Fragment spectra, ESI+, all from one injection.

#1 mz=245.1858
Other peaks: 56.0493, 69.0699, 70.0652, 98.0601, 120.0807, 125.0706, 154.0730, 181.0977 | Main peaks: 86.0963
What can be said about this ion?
Tentatively H-Leu-Ile-OH, CCC(C)C(NC(=O)C(N)CC(C)C)C(=O)O or a related isomer (C12H24N2O3, [M+H]+). Likely class: Carboxylic acids and derivatives. Confidence 0.57. RT = 171 s Energy setting: 50.
Annotated peaks: m/z 69.0699 C5H9+ | m/z 70.0652 C4H8N+ | m/z 86.0963 C5H12N+ | m/z 98.0601 C5H8NO+ | m/z 120.0807 C8H10N+ | m/z 125.0706 C6H9N2O+

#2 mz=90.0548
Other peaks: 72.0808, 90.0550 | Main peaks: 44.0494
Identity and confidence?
[M+H]+ of C3H7NO2; best candidate, uncertain: Alanine, CC(N)C(=O)O. Likely class: Carboxylic acids and derivatives. Confidence 0.51. RT = 174 s Energy setting: 50.
Annotated peaks: m/z 44.0494 C2H6N+ (CH2O2 lost) | m/z 90.0550 C3H8NO2+ (precursor)
Possible structures for C3H7NO2 [M+H]+ (probability): Alanine, CC(N)C(=O)O, p=0.51 | Sarcosine, CNCC(=O)O, p=0.13 | something else, p=0.36

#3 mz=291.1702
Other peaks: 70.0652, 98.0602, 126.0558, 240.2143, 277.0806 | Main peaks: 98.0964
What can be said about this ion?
Tentatively ethyl piperidinoacetylaminobenzoate, CCOC(=O)c1ccc(NC(=O)CN2CCCCC2)cc1 or a related isomer (C16H22N2O3, [M+H]+). Likely class: Benzene and substituted derivatives. Confidence 0.52. RT = 171 s Energy setting: 50.
Annotated peaks: m/z 70.0652 C4H8N+ | m/z 98.0602 C5H8NO+ | m/z 98.0964 C6H12N+ | m/z 126.0558 C6H8NO2+
Possible structures for C16H22N2O3 [M+H]+ (probability): ethyl piperidinoacetylaminobenzoate, CCOC(=O)c1ccc(NC(=O)CN2CCCCC2)cc1, p=0.38 | CN1CCCCC1C(=O)NC(Cc1ccccc1)C(=O)O, p=0.05 | something else, p=0.57

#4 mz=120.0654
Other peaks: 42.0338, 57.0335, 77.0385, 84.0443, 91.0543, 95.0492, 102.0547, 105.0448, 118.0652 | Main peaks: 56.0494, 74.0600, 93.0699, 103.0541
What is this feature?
Ion formula C4H10NO3+; adduct and structure open. Likely class: Carboxylic acids and derivatives. Confidence 1.00. RT = 173 s Energy setting: 50.
Annotated peaks: m/z 56.0494 C3H6N+ (CH2O2 + H2O lost) | m/z 57.0335 C3H5O+ (CH5NO2 lost) | m/z 74.0600 C3H8NO+ (CH2O2 lost) | m/z 102.0547 C4H8NO2+ (H2O lost)

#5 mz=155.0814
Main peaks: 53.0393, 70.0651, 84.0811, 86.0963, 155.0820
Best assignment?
Likely formula C7H10N2O2 ([M+H]+, ion C7H11N2O2+). Confidence 0.78. RT = 173 s Energy setting: 50.
Annotated peaks: m/z 53.0393 C4H5+ | m/z 70.0651 C4H8N+ (C3H3NO2 lost) | m/z 84.0811 C5H10N+ (C2HNO2 lost) | m/z 155.0820 C7H11N2O2+ (precursor)
Possible structures for C7H10N2O2 [M+H]+ (probability): Cyclo-prolylglycine, O=C1NCC(=O)N2CCCC12, p=0.26 | CC1C2C(=O)ON=C2CN1C, p=0.03 | something else, p=0.71

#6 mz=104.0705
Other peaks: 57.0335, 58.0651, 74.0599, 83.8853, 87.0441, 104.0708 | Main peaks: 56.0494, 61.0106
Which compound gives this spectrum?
Likely formula C4H9NO2 ([M+H]+, ion C4H10NO2+). Confidence 0.86. RT = 170 s Energy setting: 50.
Annotated peaks: m/z 56.0494 C3H6N+ (CH4O2 lost) | m/z 57.0335 C3H5O+ (CH5NO lost) | m/z 58.0651 C3H8N+ (CH2O2 lost) | m/z 74.0599 C3H8NO+ (CH2O lost) | m/z 87.0441 C4H7O2+ (NH3 lost) | m/z 104.0708 C4H10NO2+ (precursor)
Possible structures for C4H9NO2 [M+H]+ (probability): (3-aminooxetan-3-yl)methanol, NC1(CO)COC1, p=0.11 | something else, p=0.89

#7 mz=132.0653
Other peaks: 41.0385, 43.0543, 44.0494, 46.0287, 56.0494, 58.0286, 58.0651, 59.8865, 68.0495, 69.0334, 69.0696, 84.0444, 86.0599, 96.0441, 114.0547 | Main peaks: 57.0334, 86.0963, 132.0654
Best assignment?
Ion formula C5H10NO3+; adduct and structure open. The spectrum may be mixed. RT = 174 s Energy setting: 50.

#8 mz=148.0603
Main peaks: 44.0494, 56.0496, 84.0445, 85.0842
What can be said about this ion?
Likely formula C5H9NO4 ([M+H]+, ion C5H10NO4+). Likely class: Carboxylic acids and derivatives. Confidence 0.83. The spectrum may be mixed. RT = 172 s Energy setting: 50.
Annotated peaks: m/z 44.0494 C2H6N+ | m/z 56.0496 C3H6N+ (C2H4O4 lost) | m/z 84.0445 C4H6NO+ (CH2O2 + H2O lost)
Possible structures for C5H9NO4 [M+H]+ (probability): glutamic acid, NC(CCC(=O)O)C(=O)O, p=0.32 | 2-Oxo-4-hydroxy-5-aminovalerate, NCC(O)CC(=O)C(=O)O, p=0.04 | 4-Hydroxyglutamate semialdehyde, NC(CC(O)C=O)C(=O)O, p=0.03 | something else, p=0.61

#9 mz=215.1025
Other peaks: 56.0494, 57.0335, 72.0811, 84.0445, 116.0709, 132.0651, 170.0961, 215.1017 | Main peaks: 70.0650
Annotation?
Likely formula C9H14N2O4 ([M+H]+, ion C9H15N2O4+). Likely class: Carboxylic acids and derivatives. Confidence 0.88. The spectrum may be mixed. RT = 173 s Energy setting: 50.
Annotated peaks: m/z 70.0650 C4H8N+ | m/z 132.0651 C5H10NO3+ (C4H5NO lost) | m/z 215.1017 C9H15N2O4+ (precursor)

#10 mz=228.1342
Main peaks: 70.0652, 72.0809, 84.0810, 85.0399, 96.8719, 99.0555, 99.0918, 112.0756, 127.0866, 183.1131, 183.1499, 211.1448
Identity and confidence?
Ion formula C10H18N3O3+; adduct and structure open. Another ion of the same compound would help confirm this. Confidence 0.97. The spectrum may be mixed. RT = 172 s Energy setting: 50.
Annotated peaks: m/z 70.0652 C4H8N+ | m/z 72.0809 C4H10N+ | m/z 84.0810 C5H10N+ | m/z 85.0399 C3H5N2O+ | m/z 99.0555 C4H7N2O+ | m/z 99.0918 C5H11N2+ | m/z 112.0756 C6H10NO+ | m/z 127.0866 C6H11N2O+ | m/z 183.1131 C9H15N2O2+ (CH3NO lost)

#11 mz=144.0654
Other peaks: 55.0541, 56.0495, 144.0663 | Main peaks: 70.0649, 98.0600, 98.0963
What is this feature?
Likely formula C6H9NO3 ([M+H]+, ion C6H10NO3+). Likely class: Carboxylic acids and derivatives. Confidence 0.89. RT = 170 s Energy setting: 50.
Annotated peaks: m/z 55.0541 C4H7+ (C2H3NO3 lost) | m/z 56.0495 C3H6N+ (C3H4O3 lost) | m/z 70.0649 C4H8N+ (C2H2O3 lost) | m/z 98.0600 C5H8NO+ (CH2O2 lost) | m/z 144.0663 C6H10NO3+ (precursor)
Possible structures for C6H9NO3 [M+H]+ (probability): O=C1CCCC(C(=O)O)N1, p=0.09 | [(2R)-1-methyl-5-oxopyrrolidin-2-yl] formate, CN1C(=O)CCC1OC=O, p=0.06 | 1-formylpyrrolidine-2-carboxylic acid, O=CN1CCCC1C(=O)O, p=0.04 | something else, p=0.81

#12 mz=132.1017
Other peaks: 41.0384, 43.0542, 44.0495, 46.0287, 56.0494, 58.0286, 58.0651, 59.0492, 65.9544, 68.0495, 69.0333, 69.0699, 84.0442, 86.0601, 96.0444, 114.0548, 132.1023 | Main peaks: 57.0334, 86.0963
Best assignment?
[M+H]+ of C6H13NO2; probably Leucine, CC(C)CC(N)C(=O)O or a near isomer. Likely class: Carboxylic acids and derivatives. Confidence 0.83. RT = 173 s Energy setting: 50.
Annotated peaks: m/z 41.0384 C3H5+ (C3H9NO2 lost) | m/z 44.0495 C2H6N+ (C4H8O2 lost) | m/z 56.0494 C3H6N+ (C3H8O2 lost) | m/z 57.0334 C3H5O+ (C3H9NO lost) | m/z 58.0286 C2H4NO+ (C4H10O lost) | m/z 58.0651 C3H8N+ (C3H6O2 lost) | m/z 68.0495 C4H6N+ (C2H8O2 lost) | m/z 69.0699 C5H9+ (CH5NO2 lost) | m/z 84.0442 C4H6NO+ (C2H8O lost) | m/z 86.0601 C4H8NO+ (C2H6O lost) | m/z 86.0963 C5H12N+ (CH2O2 lost) | m/z 132.1023 C6H14NO2+ (precursor)
Possible structures for C6H13NO2 [M+H]+ (probability): Leucine, CC(C)CC(N)C(=O)O, p=0.83 | something else, p=0.17

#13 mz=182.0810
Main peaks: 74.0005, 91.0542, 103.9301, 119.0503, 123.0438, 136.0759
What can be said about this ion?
Likely Tyrosine, NC(Cc1ccc(O)cc1)C(=O)O (C9H11NO3, [M+H]+). Likely class: Carboxylic acids and derivatives. Confidence 0.89. RT = 173 s Energy setting: 50.
Annotated peaks: m/z 91.0542 C7H7+ benzyl/tropylium | m/z 123.0438 C7H7O2+ (C2H5NO lost) | m/z 136.0759 C8H10NO+ tyrosine immonium
Possible structures for C9H11NO3 [M+H]+ (probability): Tyrosine, NC(Cc1ccc(O)cc1)C(=O)O, p=0.89 | something else, p=0.11

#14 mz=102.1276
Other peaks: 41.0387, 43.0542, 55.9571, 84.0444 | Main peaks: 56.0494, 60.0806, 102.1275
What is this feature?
Likely formula C6H15N ([M+H]+, ion C6H16N+). The spectrum may be mixed. RT = 174 s Energy setting: 50.

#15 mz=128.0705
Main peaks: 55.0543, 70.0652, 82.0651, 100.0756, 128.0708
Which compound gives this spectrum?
Likely formula C6H9NO2 ([M+H]+, ion C6H10NO2+). Confidence 0.75. RT = 171 s Energy setting: 50.
Annotated peaks: m/z 55.0543 C4H7+ (C2H3NO2 lost) | m/z 70.0652 C4H8N+ (C2H2O2 lost) | m/z 82.0651 C5H8N+ (CH2O2 lost) | m/z 100.0756 C5H10NO+ (CO lost) | m/z 128.0708 C6H10NO2+ (precursor)

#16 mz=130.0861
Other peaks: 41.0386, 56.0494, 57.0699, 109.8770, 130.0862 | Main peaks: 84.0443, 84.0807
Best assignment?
[M+H]+ of C6H11NO2; best candidate, uncertain: Pipecolic acid, O=C(O)C1CCCCN1. Likely class: Carboxylic acids and derivatives. Confidence 0.69. The spectrum may be mixed. RT = 172 s Energy setting: 50.
Annotated peaks: m/z 56.0494 C3H6N+ (C3H6O2 lost) | m/z 84.0443 C4H6NO+ (C2H6O lost) | m/z 84.0807 C5H10N+ (CH2O2 lost) | m/z 130.0862 C6H12NO2+ (precursor)
Possible structures for C6H11NO2 [M+H]+ (probability): Pipecolic acid, O=C(O)C1CCCCN1, p=0.69 | something else, p=0.31

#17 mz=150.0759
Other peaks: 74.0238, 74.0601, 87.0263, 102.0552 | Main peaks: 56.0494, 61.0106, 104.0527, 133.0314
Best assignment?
Likely formula C5H11NO4 ([M+H]+, ion C5H12NO4+). Some main peaks are unassigned, so the spectrum may be mixed. The spectrum may be mixed. RT = 171 s Energy setting: 50.

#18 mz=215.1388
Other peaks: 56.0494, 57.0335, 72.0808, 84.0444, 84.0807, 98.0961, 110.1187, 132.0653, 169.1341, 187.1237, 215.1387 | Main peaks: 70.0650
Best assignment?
[M+H]+ of C10H18N2O3; probably H-Pro-Val-OH, CC(C)C(NC(=O)C1CCCN1)C(=O)O or a near isomer. Likely class: Carboxylic acids and derivatives. Confidence 0.77. RT = 174 s Energy setting: 50.
Annotated peaks: m/z 70.0650 C4H8N+ | m/z 132.0653 C5H10NO3+ (C5H9N lost) | m/z 215.1387 C10H19N2O3+ (precursor)
Possible structures for C10H18N2O3 [M+H]+ (probability): H-Pro-Val-OH, CC(C)C(NC(=O)C1CCCN1)C(=O)O, p=0.77 | something else, p=0.23

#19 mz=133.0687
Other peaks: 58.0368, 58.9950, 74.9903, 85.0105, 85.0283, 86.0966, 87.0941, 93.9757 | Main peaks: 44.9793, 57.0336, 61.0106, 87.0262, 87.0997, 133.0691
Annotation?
Ion formula C5H10NO3+; adduct and structure open. What was isolated is the M+1 isotope of that ion. The spectrum may be mixed. RT = 172 s Energy setting: 50.

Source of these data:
MS platform: Thermo Orbitrap Exploris 240
Run type: blank
Sample metadata: material: Bacterial cells
Study: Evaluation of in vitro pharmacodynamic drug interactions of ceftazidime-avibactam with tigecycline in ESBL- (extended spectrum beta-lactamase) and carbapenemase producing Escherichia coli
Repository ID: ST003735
